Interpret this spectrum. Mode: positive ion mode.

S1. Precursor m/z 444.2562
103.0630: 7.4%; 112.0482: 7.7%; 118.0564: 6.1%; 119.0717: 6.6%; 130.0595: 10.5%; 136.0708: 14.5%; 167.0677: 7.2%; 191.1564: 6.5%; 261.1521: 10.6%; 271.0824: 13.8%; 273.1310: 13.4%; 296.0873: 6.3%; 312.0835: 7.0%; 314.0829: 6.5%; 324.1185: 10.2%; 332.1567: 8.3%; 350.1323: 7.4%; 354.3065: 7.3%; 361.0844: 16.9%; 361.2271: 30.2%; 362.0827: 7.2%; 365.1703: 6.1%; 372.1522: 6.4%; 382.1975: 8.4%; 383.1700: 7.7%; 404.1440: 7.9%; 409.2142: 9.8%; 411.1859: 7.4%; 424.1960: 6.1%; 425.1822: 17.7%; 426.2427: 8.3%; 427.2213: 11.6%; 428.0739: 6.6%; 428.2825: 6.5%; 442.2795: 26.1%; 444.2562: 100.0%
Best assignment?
Neutral losses: H2O to 426.2427, H2O + NH3 to 409.2142. Retention time: 11.5 min.

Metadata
Instrument: micrOTOF-Q II
Preparation in this study: Cultivation in A1 liquid medium, ethyl acetate extraction, LC-MS on micrOTOF-Q II.
Run details: medium: A1 liquid medium; material: bacterial culture extract; extract: ethyl acetate; run type: medium control; method: micrOTOF-Q II
Title: Marine Bacteria from Sao / Brazil
MassIVE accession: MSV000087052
